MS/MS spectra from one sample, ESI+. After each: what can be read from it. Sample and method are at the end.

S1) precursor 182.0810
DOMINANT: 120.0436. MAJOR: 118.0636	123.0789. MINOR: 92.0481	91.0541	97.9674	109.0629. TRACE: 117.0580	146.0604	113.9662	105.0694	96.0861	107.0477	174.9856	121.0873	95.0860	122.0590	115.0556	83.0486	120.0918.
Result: C9H12NO3+; most likely C9H11NO3 as [M+H]+. No structure assigned. Eluted at 2.9 min.

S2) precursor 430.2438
DOMINANT: 216.1230 [C10H18NO4+]. MAJOR: 159.0657. MINOR: 123.1155 [C9H15+]	217.1258	115.0379 [C5H7O3+]	430.2455 [precursor]. TRACE: 99.0429 [C5H7O2+]	242.1358	102.0913 [C5H12NO+]	81.0687 [C6H9+]	160.0670	176.0906	209.0777.
Result: C21H36NO8+; most likely C21H35NO8 as [M+H]+. No structure assigned. A better scan would help confirm this. Estimated probability 0.77. Eluted at 2.9 min.
Candidates for C21H35NO8 [M+H]+, with the chance of each: COC(=O)CCC(=O)OCCN1C(C)(C)CC(OC(=O)CCC(=O)OC)CC1(C)C 0.35 | none of these 0.65

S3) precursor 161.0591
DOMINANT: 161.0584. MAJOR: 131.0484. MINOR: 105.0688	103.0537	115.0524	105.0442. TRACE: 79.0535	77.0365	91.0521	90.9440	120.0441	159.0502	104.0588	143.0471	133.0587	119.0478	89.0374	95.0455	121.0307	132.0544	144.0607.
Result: Ion formula C10H9O2+; adduct and structure open. May be an in-source fragment. Eluted at 3.0 min.

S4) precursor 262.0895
DOMINANT: 244.0784 [C14H14NOS+ (H2O lost)]. MAJOR: 262.0880 [precursor]. MINOR: 229.0545 [C13H11NOS+•]	211.0992 [C14H13NO+•]	245.0816	228.0464 [C13H10NOS+ (CH6O lost)]	230.0607. TRACE: 210.0913 [C14H12NO+ (H4OS lost)]	247.0662	178.0338	191.0428	214.0292	226.0675 [C14H12NS+ (2 H2O lost)]	95.0863	242.0619	204.0518	216.0468	137.0940	143.0840	195.0911	123.0812	169.0866	217.0528	205.0542	145.0639	188.0263	219.0632	192.0403.
Result: C14H16NO2S+; most likely C14H15NO2S as [M+H]+. No structure assigned. Estimated probability 0.78. Eluted at 3.3 min.

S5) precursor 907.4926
DOMINANT: 485.2162	503.2258. MAJOR: 489.2103	471.1968. MINOR: 486.2205	504.2277	490.2132	420.1894	472.2022	457.2159	421.2700 [C24H33N6O+]	258.1236 [C14H16N3O2+]. TRACE: 907.4879 [precursor]	310.2359 [C18H32NO3+]	891.4641	281.1474	443.2003	403.2607	275.1996 [C18H27O2+]	421.1908	889.4931	241.0969 [C14H13N2O2+]	504.3028	505.2340	881.4688	487.2214	349.1476 [C15H25O9+]	892.4652.
Result: C46H67N8O11+; most likely C46H66N8O11 as [M+H]+. No structure assigned. Class: Peptidomimetics. Estimated probability 0.74. Eluted at 3.8 min.
Candidates for C46H66N8O11 [M+H]+, with the chance of each: Aselacin C, CCCCCC=CC=CC(=O)CCCCCCCC(=O)NC(CCC(N)=O)C(=O)NC1C(=O)NCCC(=O)NC(Cc2c[nH]c3ccccc23)C(=O)NC(CO)C(=O)NCC(=O)OC1C 0.43 | none of these 0.57

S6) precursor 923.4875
DOMINANT: 485.2144	503.2253 [C27H35O9+]. MINOR: 486.2174	504.2281	923.4896 [precursor]	420.1885. TRACE: 457.2192	275.1999 [C18H27O2+]	421.2701 [C24H33N6O+]	310.2378	905.4791	906.4725	258.1237 [C14H16N3O2+]	895.4907 [C45H67N8O11+ (CO lost)]	281.1477	505.2308	421.1912	293.2115	241.0969 [C14H13N2O2+]	487.2194	613.2747	292.2261	467.2029	341.1608	349.1500	170.1165	403.2597	475.2288.
Result: [M+H]+ of C46H66N8O12; best candidate, uncertain: CC(O)CCCC=CC=CC(=O)CCCCCCCC(=O)NC(CCC(N)=O)C(=O)NC1C(O)=NCCC(O)=NC(Cc2c[nH]c3ccccc23)C(O)=NC(CO)C(O)=NCC(=O)OC1C. Estimated probability 0.64. Eluted at 3.8 min.
Candidates for C46H66N8O12 [M+H]+, with the chance of each: CC(O)CCCC=CC=CC(=O)CCCCCCCC(=O)NC(CCC(N)=O)C(=O)NC1C(O)=NCCC(O)=NC(Cc2c[nH]c3ccccc23)C(O)=NC(CO)C(O)=NCC(=O)OC1C 0.64 | none of these 0.36

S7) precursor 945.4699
DOMINANT: 945.4682. TRACE: 503.2253	485.2156	481.2223	486.2159	504.2339	481.7255	943.4657	942.4667	942.9595	505.2259	487.2152	489.2087	421.1908	420.1864	924.4883	474.2296	925.5066	459.2141	461.2414	457.2183	275.1991 [C18H27O2+]	473.7352	943.9590	489.7105	482.2248	473.2408	928.4409 [C46H63N7NaO12+ (NH3 lost)].
Result: [M+Na]+ of C46H66N8O12; best candidate, uncertain: CC(O)CCCC=CC=CC(=O)CCCCCCCC(=O)NC(CCC(N)=O)C(=O)NC1C(O)=NCCC(O)=NC(Cc2c[nH]c3ccccc23)C(O)=NC(CO)C(O)=NCC(=O)OC1C. Another ion of the same compound would help confirm this. Estimated probability 0.58. Eluted at 3.8 min.

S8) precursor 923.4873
DOMINANT: 485.2145 [C27H33O8+]	503.2256 [C27H35O9+]. MINOR: 486.2173	504.2281	923.4880 [precursor]	420.1876. TRACE: 421.2705 [C24H33N6O+]	457.2192	310.2377 [C18H32NO3+]	275.2007 [C18H27O2+]	905.4759 [C46H65N8O11+ (H2O lost)]	281.1489 [C14H21N2O4+]	906.4739	258.1233 [C14H16N3O2+]	487.2195	505.2320	895.4912 [C45H67N8O11+ (CO lost)]	241.0967 [C14H13N2O2+]	421.1908	292.2267	403.2590	341.1609	467.2051	458.2171	170.1167	613.2741	402.1766	349.1493.
Result: [M+H]+ of C46H66N8O12; best candidate, uncertain: CC(O)CCCC=CC=CC(=O)CCCCCCCC(=O)NC(CCC(N)=O)C(=O)NC1C(O)=NCCC(O)=NC(Cc2c[nH]c3ccccc23)C(O)=NC(CO)C(O)=NCC(=O)OC1C. Estimated probability 0.64. Eluted at 3.9 min.
Candidates for C46H66N8O12 [M+H]+, with the chance of each: CC(O)CCCC=CC=CC(=O)CCCCCCCC(=O)NC(CCC(N)=O)C(=O)NC1C(O)=NCCC(O)=NC(Cc2c[nH]c3ccccc23)C(O)=NC(CO)C(O)=NCC(=O)OC1C 0.64 | none of these 0.36

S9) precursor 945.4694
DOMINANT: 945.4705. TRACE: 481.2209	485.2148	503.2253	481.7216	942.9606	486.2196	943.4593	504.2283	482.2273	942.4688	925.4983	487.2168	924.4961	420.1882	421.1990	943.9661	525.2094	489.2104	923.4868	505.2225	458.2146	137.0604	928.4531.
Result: [M+Na]+ of C46H66N8O12; best candidate, uncertain: CC(O)CCCC=CC=CC(=O)CCCCCCCC(=O)NC(CCC(N)=O)C(=O)NC1C(O)=NCCC(O)=NC(Cc2c[nH]c3ccccc23)C(O)=NC(CO)C(O)=NCC(=O)OC1C. Another ion of the same compound would help confirm this. Estimated probability 0.58. Eluted at 3.9 min.

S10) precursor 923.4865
DOMINANT: 485.2145 [C27H33O8+]	503.2255 [C27H35O9+]. MINOR: 486.2177	504.2281	420.1882	457.2203 [C26H33O7+]. TRACE: 308.2217 [C18H30NO3+]	921.4739	419.2539	923.4850 [precursor]	291.1949 [C18H27O3+]	258.1237 [C14H16N3O2+]	281.1499 [C15H17N6+]	487.2195	241.0973 [C14H13N2O2+]	467.2032	170.1175	310.2372	421.2707	505.2321	349.1522	275.1998	341.1608	421.1921	273.1850	904.4604	905.4706	458.2171.
Result: [M+H]+ of C46H66N8O12; best candidate, uncertain: CC(O)CCCC=CC=CC(=O)CCCCCCCC(=O)NC(CCC(N)=O)C(=O)NC1C(O)=NCCC(O)=NC(Cc2c[nH]c3ccccc23)C(O)=NC(CO)C(O)=NCC(=O)OC1C. Estimated probability 0.63. Eluted at 3.9 min.
Candidates for C46H66N8O12 [M+H]+, with the chance of each: CC(O)CCCC=CC=CC(=O)CCCCCCCC(=O)NC(CCC(N)=O)C(=O)NC1C(O)=NCCC(O)=NC(Cc2c[nH]c3ccccc23)C(O)=NC(CO)C(O)=NCC(=O)OC1C 0.63 | none of these 0.37

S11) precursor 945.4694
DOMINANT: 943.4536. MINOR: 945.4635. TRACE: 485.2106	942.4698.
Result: Ion formula C46H66N8NaO12+; adduct and structure open. Another ion of the same compound would help confirm this. Eluted at 4.0 min.

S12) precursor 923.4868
DOMINANT: 485.2143	503.2253 [C27H35O9+]. MINOR: 486.2169	504.2277	905.4766 [C46H65N8O11+ (H2O lost)]	420.1880	457.2184 [C22H29N6O5+]. TRACE: 906.4791	292.2264 [C18H30NO2+]	403.2592	887.4668	258.1236 [C14H16N3O2+]	275.1994 [C18H27O2+]	241.0969 [C14H13N2O2+]	888.4617	877.4843	487.2195	467.2022	341.1608	421.1919	191.1422	505.2304	349.1507	402.1770	328.1291	557.3342	458.2165	313.1654.
Result: [M+H]+ of C46H66N8O12; best candidate, uncertain: CC(O)CCCC=CC=CC(=O)CCCCCCCC(=O)NC(CCC(N)=O)C(=O)NC1C(O)=NCCC(O)=NC(Cc2c[nH]c3ccccc23)C(O)=NC(CO)C(O)=NCC(=O)OC1C. Estimated probability 0.63. Eluted at 4.0 min.
Candidates for C46H66N8O12 [M+H]+, with the chance of each: CC(O)CCCC=CC=CC(=O)CCCCCCCC(=O)NC(CCC(N)=O)C(=O)NC1C(O)=NCCC(O)=NC(Cc2c[nH]c3ccccc23)C(O)=NC(CO)C(O)=NCC(=O)OC1C 0.63 | none of these 0.37

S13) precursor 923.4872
DOMINANT: 485.2138	503.2247. MINOR: 486.2167	504.2265	420.1837	457.2225. TRACE: 258.1235 [C14H16N3O2+]	905.4735 [C46H65N8O11+ (H2O lost)]	241.0963 [C14H13N2O2+]	923.4866 [precursor]	487.2188	906.4789	281.1490 [C14H21N2O4+]	557.3370	341.1577 [C17H25O7+]	888.4601	229.0952	467.2040	299.1340	159.0901	313.1641	275.2034	403.1871	181.0826	613.2839	279.2297	230.1297	296.2582.
Result: [M+H]+ of C46H66N8O12; best candidate, uncertain: CC(O)CCCC=CC=CC(=O)CCCCCCCC(=O)NC(CCC(N)=O)C(=O)NC1C(O)=NCCC(O)=NC(Cc2c[nH]c3ccccc23)C(O)=NC(CO)C(O)=NCC(=O)OC1C. Estimated probability 0.63. Eluted at 4.0 min.
Candidates for C46H66N8O12 [M+H]+, with the chance of each: CC(O)CCCC=CC=CC(=O)CCCCCCCC(=O)NC(CCC(N)=O)C(=O)NC1C(O)=NCCC(O)=NC(Cc2c[nH]c3ccccc23)C(O)=NC(CO)C(O)=NCC(=O)OC1C 0.63 | none of these 0.37

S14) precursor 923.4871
DOMINANT: 485.2148 [C27H33O8+]	503.2250. MINOR: 486.2173	504.2286	923.4877 [precursor]	420.1880	281.1482 [C14H21N2O4+]. TRACE: 457.2199 [C26H33O7+]	310.2375 [C18H32NO3+]	421.2687	258.1235 [C14H16N3O2+]	905.4792	275.2001 [C18H27O2+]	487.2197	170.1175 [C9H16NO2+]	906.4766	349.1499	505.2279	241.0972	458.2168	895.4939	475.2293	341.1592	613.2726	292.2267	402.1781	421.1898	403.2596.
Result: [M+H]+ of C46H66N8O12; best candidate, uncertain: CC(O)CCCC=CC=CC(=O)CCCCCCCC(=O)NC(CCC(N)=O)C(=O)NC1C(O)=NCCC(O)=NC(Cc2c[nH]c3ccccc23)C(O)=NC(CO)C(O)=NCC(=O)OC1C. Estimated probability 0.64. Eluted at 4.1 min.
Candidates for C46H66N8O12 [M+H]+, with the chance of each: CC(O)CCCC=CC=CC(=O)CCCCCCCC(=O)NC(CCC(N)=O)C(=O)NC1C(O)=NCCC(O)=NC(Cc2c[nH]c3ccccc23)C(O)=NC(CO)C(O)=NCC(=O)OC1C 0.64 | none of these 0.36

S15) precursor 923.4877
DOMINANT: 485.2137 [C23H29N6O6+]	503.2256. MINOR: 486.2164	504.2267	420.1887	923.4890 [precursor]	421.2693	310.2393 [C21H30N2+•]. TRACE: 281.1485 [C14H21N2O4+]	457.2187 [C22H29N6O5+]	275.1991 [C18H27O2+]	258.1241	487.2174	905.4785	241.0977	505.2326	328.1316	895.4933	906.4747	341.1629	421.1921	170.1171	467.2049	159.0903	402.1753	896.4991	575.3455	403.2597.
Result: [M+H]+ of C46H66N8O12; best candidate, uncertain: CC(O)CCCC=CC=CC(=O)CCCCCCCC(=O)NC(CCC(N)=O)C(=O)NC1C(O)=NCCC(O)=NC(Cc2c[nH]c3ccccc23)C(O)=NC(CO)C(O)=NCC(=O)OC1C. Class: Peptidomimetics. Estimated probability 0.64. Eluted at 4.1 min.
Candidates for C46H66N8O12 [M+H]+, with the chance of each: CC(O)CCCC=CC=CC(=O)CCCCCCCC(=O)NC(CCC(N)=O)C(=O)NC1C(O)=NCCC(O)=NC(Cc2c[nH]c3ccccc23)C(O)=NC(CO)C(O)=NCC(=O)OC1C 0.64 | none of these 0.36

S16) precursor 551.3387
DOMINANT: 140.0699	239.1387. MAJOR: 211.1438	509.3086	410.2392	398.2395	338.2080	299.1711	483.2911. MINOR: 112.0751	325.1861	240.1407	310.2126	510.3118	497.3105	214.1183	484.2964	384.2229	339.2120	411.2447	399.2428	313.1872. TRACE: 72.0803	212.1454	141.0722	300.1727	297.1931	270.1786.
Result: Fragments with one fitting formula: 140.0699 C7H10NO2+, 112.0751 C6H10NO+, 72.0803 C4H10N+. Eluted at 4.2 min.

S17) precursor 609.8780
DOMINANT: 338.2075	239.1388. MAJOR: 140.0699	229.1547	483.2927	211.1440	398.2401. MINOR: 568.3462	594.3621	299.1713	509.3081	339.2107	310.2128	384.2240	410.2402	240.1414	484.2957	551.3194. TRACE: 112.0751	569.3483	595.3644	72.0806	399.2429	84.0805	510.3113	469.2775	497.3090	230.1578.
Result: Fragments with one fitting formula: 140.0699 C7H10NO2+, 112.0751 C6H10NO+, 84.0805 C5H10N+, 72.0806 C4H10N+. Eluted at 4.2 min.

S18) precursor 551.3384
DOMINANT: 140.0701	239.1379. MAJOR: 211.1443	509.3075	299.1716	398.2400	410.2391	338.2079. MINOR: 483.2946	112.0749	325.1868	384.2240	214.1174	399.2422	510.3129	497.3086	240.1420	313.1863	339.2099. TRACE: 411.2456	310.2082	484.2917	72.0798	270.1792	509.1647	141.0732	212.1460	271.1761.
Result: Fragments with one fitting formula: 140.0701 C7H10NO2+, 112.0749 C6H10NO+. Eluted at 4.2 min.

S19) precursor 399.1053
DOMINANT: 325.0679 [C16H14NaO6+ (C3H6O2 lost)]. MAJOR: 399.1053 [precursor]	294.0507 [C17H10O5+•]. MINOR: 123.0784 [C6H12NaO+]	123.0394	97.0638 [C6H9O+]	109.0651 [C7H9O+]	326.0723	137.0582	95.0843 [C7H11+]	152.0653	207.0981	165.0517 [C7H10NaO3+]	163.1095	107.0837	113.0564 [C4H10NaO2+]	179.1014. TRACE: 151.1122 [C10H15O+]	151.0752 [C9H11O2+]	109.1008 [C8H13+]	124.0801	135.0796 [C9H11O+]	153.0875 [C7H14NaO2+]	119.0855 [C9H11+]	193.0805	267.1162	121.0570	155.0699 [C8H11O3+].
Result: Ion formula probably C19H20NaO8+. Estimated probability 0.53. Eluted at 4.3 min.

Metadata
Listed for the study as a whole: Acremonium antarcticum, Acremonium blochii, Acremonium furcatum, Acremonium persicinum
Mass spectrometer: impact HD
Preparation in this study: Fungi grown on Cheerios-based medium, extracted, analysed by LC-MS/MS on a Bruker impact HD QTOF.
Medium: Cheerios-based medium
Method: LC-MS/MS, Bruker impact HD
Project: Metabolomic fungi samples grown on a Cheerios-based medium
